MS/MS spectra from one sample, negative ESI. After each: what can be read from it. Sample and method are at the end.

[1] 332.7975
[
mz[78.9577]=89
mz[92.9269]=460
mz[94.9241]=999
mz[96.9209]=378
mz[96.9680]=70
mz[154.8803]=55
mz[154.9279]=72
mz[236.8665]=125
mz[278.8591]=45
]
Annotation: Likely inorganic or metal-containing ion. Confidence 0.80.

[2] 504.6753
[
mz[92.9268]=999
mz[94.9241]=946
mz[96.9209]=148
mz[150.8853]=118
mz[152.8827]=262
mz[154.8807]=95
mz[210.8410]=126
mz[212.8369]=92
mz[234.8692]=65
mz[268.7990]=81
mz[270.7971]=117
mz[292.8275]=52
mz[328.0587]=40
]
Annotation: Likely inorganic or metal-containing ion. Confidence 0.80.

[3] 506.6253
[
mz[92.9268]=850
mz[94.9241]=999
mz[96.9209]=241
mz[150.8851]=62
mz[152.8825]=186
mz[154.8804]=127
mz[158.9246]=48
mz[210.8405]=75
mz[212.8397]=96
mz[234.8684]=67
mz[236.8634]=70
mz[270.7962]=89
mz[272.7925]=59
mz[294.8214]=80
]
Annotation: Likely inorganic or metal-containing ion. Confidence 0.80.

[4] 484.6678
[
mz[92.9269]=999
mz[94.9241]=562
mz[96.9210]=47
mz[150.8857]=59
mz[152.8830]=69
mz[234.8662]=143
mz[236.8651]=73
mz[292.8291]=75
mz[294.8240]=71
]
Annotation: Likely inorganic or metal-containing ion. Confidence 0.80.

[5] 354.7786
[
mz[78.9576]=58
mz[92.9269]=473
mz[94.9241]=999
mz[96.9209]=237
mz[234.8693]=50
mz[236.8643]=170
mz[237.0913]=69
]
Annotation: Likely inorganic or metal-containing ion. Confidence 0.80.

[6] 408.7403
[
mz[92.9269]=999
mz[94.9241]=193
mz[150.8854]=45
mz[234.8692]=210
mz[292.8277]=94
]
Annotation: Likely inorganic or metal-containing ion. Confidence 0.80.

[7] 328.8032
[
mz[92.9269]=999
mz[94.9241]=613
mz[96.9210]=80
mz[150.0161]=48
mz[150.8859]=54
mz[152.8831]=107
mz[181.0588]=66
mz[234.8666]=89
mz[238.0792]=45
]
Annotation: Likely inorganic or metal-containing ion. Confidence 0.80.

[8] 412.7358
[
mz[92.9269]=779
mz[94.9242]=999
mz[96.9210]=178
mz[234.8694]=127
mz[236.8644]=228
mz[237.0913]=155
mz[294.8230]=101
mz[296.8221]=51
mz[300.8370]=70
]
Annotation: Likely inorganic or metal-containing ion. Confidence 0.80.

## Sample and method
Study organism: Rattus norvegicus
Instrument: Thermo Q Exactive HF-X Orbitrap
Sample: method: negative ion mode, reversed phase HSS T3; material: Rat H9C2 cell line; chromatography: Reversed phase; ACQUITY UPLC HSS T3 (100 x 2.1mm,1.8um)
Project: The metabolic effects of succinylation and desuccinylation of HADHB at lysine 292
